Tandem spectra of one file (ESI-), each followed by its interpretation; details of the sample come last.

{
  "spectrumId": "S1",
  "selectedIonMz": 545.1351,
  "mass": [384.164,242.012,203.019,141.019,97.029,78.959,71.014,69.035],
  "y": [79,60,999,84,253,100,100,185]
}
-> Small ions: 141.019 C6H5O4-, 97.029 C5H5O2-, 71.014 C3H3O2-, 69.035 C4H5O-.

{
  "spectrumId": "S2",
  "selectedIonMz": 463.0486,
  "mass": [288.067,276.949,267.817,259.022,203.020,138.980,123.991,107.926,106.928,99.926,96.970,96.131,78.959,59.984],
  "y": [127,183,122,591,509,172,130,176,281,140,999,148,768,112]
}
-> Reads as inorganic or metal-containing ion. Estimated probability 0.65.

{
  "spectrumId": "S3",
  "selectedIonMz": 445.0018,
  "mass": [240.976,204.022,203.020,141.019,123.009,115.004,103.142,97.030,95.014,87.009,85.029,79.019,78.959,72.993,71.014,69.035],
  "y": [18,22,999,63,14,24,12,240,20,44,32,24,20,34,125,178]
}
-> Small ions: 141.019 C6H5O4-, 97.030 C5H5O2-, 71.014 C3H3O2-, 69.035 C4H5O-.

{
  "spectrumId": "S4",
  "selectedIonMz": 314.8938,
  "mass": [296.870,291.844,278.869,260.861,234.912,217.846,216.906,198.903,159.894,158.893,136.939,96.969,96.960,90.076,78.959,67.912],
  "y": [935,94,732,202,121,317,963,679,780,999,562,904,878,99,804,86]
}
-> Reads as inorganic or metal-containing ion. Estimated probability 0.65.

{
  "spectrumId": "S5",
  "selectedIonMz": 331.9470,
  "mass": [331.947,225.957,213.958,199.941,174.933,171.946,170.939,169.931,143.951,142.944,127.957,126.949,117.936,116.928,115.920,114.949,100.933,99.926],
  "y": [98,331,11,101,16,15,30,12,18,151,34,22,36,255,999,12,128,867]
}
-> Reads as inorganic or metal-containing ion. Estimated probability 0.80.

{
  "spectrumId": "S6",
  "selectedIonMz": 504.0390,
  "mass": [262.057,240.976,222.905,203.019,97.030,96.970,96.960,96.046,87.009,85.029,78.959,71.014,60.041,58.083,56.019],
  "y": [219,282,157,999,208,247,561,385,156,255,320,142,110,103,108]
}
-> Small ions: 96.046 C5H6NO-, 87.009 C3H3O3-, 85.029 C4H5O2-, 71.014 C3H3O2-.

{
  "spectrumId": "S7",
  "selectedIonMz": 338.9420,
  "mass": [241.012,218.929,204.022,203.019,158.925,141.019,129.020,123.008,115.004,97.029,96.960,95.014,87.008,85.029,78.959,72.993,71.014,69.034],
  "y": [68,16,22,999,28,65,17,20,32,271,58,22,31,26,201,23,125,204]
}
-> Small ions: 97.029 C5H5O2-, 71.014 C3H3O2-, 69.034 C4H5O-.

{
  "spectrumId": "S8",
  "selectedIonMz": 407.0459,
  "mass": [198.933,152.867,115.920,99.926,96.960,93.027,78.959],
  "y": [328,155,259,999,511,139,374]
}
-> Reads as inorganic or metal-containing ion. Estimated probability 0.65.

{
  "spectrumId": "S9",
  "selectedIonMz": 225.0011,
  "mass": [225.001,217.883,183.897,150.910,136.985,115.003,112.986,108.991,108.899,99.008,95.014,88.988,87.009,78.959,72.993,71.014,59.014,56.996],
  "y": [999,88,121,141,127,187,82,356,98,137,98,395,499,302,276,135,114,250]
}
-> Tentatively Daucic acid, O=C(O)C1=CC(O)C(O)C(C(=O)O)O1 (C7H8O7, [M+Na-2H]-). Another ion of the same compound would help confirm this. Estimated probability 0.54.
Annotated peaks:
225.001 = C7H6NaO7- (precursor)
136.985 = C4H2NaO4- (C3H4O3 lost)
115.003 = C4H3O4- (C3H3NaO3 lost)
112.986 = C2H2NaO4- (C5H4O3 lost)
108.991 = C3H2NaO3- (C4H4O4 lost)
99.008 = C4H3O3- (C3H3NaO4 lost)
95.014 = C5H3O2- (C2H3NaO5 lost)
88.988 = C2HO4- (C5H5NaO3 lost)
87.009 = C3H3O3- (C4H3NaO4 lost)
72.993 = C2HO3- (C5H5NaO4 lost)
71.014 = C3H3O2- (C4H3NaO5 lost)
59.014 = C2H3O2- (C5H3NaO5 lost)
56.996 = H2NaO2- (C7H4O5 lost)

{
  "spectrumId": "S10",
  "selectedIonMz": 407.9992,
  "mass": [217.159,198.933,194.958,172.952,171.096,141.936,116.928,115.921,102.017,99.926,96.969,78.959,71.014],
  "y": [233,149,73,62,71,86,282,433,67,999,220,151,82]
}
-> Reads as inorganic or metal-containing ion. Estimated probability 0.65.

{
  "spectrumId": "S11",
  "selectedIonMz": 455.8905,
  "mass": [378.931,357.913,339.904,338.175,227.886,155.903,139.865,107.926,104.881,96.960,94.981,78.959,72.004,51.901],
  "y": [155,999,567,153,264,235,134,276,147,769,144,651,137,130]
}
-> Reads as inorganic or metal-containing ion. Estimated probability 0.65.

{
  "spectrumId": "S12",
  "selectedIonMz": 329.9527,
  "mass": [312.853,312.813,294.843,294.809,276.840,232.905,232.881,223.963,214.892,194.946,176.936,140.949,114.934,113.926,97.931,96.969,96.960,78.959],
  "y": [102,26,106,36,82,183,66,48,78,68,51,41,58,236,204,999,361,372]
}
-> Reads as inorganic or metal-containing ion. Estimated probability 0.65.

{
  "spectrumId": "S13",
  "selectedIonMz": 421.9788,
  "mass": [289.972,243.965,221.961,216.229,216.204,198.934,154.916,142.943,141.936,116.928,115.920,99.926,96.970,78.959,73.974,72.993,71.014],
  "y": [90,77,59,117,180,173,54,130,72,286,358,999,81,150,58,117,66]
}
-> Reads as inorganic or metal-containing ion. Estimated probability 0.65.

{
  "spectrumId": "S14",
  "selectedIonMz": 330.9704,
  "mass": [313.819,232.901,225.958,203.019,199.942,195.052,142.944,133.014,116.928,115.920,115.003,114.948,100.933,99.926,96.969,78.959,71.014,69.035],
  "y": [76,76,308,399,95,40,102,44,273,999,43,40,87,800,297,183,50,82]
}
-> Reads as inorganic or metal-containing ion. Estimated probability 0.65.

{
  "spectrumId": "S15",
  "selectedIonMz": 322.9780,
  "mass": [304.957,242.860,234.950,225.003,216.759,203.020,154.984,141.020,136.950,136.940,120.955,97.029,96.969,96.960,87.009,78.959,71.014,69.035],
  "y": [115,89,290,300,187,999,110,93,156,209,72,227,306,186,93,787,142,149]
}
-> Small ions: 97.029 C5H5O2-, 87.009 C3H3O3-, 71.014 C3H3O2-, 69.035 C4H5O-.

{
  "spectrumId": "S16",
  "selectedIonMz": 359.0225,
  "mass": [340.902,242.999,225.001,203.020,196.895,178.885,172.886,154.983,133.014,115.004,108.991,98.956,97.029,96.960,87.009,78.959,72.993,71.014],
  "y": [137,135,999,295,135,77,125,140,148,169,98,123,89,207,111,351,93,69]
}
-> Small ions: 115.004 C4H3O4-, 97.029 C5H5O2-, 87.009 C3H3O3-, 72.993 C2HO3-, 71.014 C3H3O2-.

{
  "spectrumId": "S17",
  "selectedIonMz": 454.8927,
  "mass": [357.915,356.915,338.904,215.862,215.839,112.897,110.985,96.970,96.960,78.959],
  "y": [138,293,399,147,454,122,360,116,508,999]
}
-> Reads as inorganic or metal-containing ion. Estimated probability 0.65.

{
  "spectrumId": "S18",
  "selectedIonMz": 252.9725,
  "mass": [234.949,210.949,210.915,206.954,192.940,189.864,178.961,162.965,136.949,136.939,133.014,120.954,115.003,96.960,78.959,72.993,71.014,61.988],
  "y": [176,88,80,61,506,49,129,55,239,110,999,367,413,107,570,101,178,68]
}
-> Reads as inorganic or metal-containing ion. Estimated probability 0.65.

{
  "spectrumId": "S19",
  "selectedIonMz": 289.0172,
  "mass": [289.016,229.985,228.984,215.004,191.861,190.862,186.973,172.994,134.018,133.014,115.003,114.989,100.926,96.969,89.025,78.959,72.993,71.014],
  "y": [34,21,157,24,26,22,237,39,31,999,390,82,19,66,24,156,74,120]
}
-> Tentative composition C10H9O10-. Estimated probability 0.56.
Annotated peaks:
186.973 = C2H3O10- (C8H6 lost)
133.014 = C4H5O5- (C6H4O5 lost)
115.003 = C4H3O4- (C6H6O6 lost)
72.993 = C2HO3-
71.014 = C3H3O2-

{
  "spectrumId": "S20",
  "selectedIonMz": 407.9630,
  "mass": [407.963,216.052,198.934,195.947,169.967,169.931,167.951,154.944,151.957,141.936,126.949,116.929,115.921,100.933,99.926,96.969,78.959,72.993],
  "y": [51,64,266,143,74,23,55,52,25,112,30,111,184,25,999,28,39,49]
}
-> Reads as inorganic or metal-containing ion. Estimated probability 0.65.

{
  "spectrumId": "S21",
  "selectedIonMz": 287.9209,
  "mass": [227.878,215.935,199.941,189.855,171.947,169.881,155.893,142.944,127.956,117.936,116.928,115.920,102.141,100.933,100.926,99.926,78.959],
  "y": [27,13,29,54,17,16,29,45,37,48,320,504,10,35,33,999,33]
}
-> Reads as inorganic or metal-containing ion. Estimated probability 0.80.

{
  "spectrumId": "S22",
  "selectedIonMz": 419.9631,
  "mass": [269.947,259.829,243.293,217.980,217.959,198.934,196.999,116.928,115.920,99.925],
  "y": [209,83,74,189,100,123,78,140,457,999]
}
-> Reads as inorganic or metal-containing ion. Estimated probability 0.65.

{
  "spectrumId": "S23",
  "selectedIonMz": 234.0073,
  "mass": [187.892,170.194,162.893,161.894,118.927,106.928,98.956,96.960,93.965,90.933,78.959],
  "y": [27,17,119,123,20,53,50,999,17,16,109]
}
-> Likely formula C7H9NO6S ([M-H]-, ion C7H8NO6S-). Estimated probability 0.74.
Annotated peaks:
96.960 = HO4S- (C7H7NO2 lost)

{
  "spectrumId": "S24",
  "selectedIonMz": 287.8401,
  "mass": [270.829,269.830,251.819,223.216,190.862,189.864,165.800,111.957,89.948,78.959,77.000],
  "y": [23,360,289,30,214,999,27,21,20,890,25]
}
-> Reads as inorganic or metal-containing ion. Estimated probability 0.80.

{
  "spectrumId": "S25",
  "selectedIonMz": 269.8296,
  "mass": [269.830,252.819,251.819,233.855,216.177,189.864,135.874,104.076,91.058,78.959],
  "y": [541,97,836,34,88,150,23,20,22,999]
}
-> Reads as inorganic or metal-containing ion. Estimated probability 0.65.
